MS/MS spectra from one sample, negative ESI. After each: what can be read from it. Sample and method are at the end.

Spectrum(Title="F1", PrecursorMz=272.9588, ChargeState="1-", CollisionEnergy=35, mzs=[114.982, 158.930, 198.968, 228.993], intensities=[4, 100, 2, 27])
Likely inorganic or metal-containing ion. Confidence 0.65. Retention time: 9.5 min.

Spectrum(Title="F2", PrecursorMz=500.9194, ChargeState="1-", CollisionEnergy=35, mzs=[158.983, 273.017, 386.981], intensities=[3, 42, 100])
Likely inorganic or metal-containing ion. A better scan would help confirm this. Confidence 0.78. Retention time: 9.7 min.

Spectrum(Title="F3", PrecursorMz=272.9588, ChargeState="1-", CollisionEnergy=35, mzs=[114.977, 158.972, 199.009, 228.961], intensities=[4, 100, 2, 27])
Likely inorganic or metal-containing ion. A better scan would help confirm this. Confidence 0.78. Retention time: 9.6 min.

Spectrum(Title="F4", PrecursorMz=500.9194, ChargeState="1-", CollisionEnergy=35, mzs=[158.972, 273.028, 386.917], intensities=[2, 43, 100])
Likely inorganic or metal-containing ion. A better scan would help confirm this. Confidence 0.78. Retention time: 9.7 min.

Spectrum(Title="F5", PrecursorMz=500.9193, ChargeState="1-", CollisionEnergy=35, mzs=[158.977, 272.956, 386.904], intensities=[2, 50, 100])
Likely inorganic or metal-containing ion. A better scan would help confirm this. Confidence 0.78. Retention time: 9.6 min.

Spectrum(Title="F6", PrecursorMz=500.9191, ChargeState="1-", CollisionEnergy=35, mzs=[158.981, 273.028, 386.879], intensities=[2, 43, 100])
Likely inorganic or metal-containing ion. Confidence 0.80. Retention time: 9.5 min.

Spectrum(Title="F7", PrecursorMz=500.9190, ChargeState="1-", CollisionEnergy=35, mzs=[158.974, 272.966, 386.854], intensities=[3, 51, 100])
Likely inorganic or metal-containing ion. A better scan would help confirm this. Confidence 0.78. Retention time: 9.5 min.

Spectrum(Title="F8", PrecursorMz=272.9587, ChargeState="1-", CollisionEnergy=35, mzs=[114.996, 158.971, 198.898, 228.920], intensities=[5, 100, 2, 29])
Likely inorganic or metal-containing ion. Confidence 0.65. Retention time: 9.5 min.

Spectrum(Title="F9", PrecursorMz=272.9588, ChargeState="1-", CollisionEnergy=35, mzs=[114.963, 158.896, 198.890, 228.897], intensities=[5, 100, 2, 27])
Likely inorganic or metal-containing ion. A better scan would help confirm this. Confidence 0.78. Retention time: 9.7 min.

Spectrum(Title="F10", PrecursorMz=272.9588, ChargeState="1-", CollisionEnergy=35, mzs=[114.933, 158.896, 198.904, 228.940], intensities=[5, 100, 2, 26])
Likely inorganic or metal-containing ion. Confidence 0.65. Retention time: 9.6 min.

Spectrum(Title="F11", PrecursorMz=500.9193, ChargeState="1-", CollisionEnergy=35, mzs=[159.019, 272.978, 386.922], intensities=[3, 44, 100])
Likely inorganic or metal-containing ion. A better scan would help confirm this. Confidence 0.78. Retention time: 9.6 min.

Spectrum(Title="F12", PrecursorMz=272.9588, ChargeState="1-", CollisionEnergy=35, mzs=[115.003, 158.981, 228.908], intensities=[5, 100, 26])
Likely inorganic or metal-containing ion. Confidence 0.65. Retention time: 9.6 min.

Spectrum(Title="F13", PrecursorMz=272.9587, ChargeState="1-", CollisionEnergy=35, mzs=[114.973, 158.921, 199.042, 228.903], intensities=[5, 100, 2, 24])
Likely inorganic or metal-containing ion. A better scan would help confirm this. Confidence 0.78. Retention time: 9.6 min.

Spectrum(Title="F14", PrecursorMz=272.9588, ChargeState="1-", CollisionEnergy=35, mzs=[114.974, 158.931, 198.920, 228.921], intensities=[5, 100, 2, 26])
Likely inorganic or metal-containing ion. A better scan would help confirm this. Confidence 0.78. Retention time: 9.7 min.

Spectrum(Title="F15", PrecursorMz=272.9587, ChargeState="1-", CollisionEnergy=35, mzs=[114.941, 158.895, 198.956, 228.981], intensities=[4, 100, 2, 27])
Likely inorganic or metal-containing ion. A better scan would help confirm this. Confidence 0.78. Retention time: 9.5 min.

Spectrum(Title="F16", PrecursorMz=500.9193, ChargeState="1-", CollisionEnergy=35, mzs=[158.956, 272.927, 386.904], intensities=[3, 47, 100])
Likely inorganic or metal-containing ion. A better scan would help confirm this. Confidence 0.78. Retention time: 9.6 min.

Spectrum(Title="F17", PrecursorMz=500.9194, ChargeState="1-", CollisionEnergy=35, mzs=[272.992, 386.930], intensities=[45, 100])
Likely inorganic or metal-containing ion. A better scan would help confirm this. Confidence 0.78. Retention time: 9.7 min.

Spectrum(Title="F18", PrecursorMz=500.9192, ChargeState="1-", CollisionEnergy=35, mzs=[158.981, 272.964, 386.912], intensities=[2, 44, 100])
Likely inorganic or metal-containing ion. A better scan would help confirm this. Confidence 0.78. Retention time: 9.5 min.

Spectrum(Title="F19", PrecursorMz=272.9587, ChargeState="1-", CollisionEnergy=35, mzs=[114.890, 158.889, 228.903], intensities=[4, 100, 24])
Likely inorganic or metal-containing ion. A better scan would help confirm this. Confidence 0.78. Retention time: 9.5 min.

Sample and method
Listed for the study as a whole: Petroselinum crispum, blank sample
Mass spectrometer: LTQ-FT (Thermo Fisher Scientific)
Sample metadata: organism: Petroselinum crispum; cultivar: Paramount; tissue: shoot; treatment: cultivation shelf grown
Data set: LC-MS analysis of parsley
Accession: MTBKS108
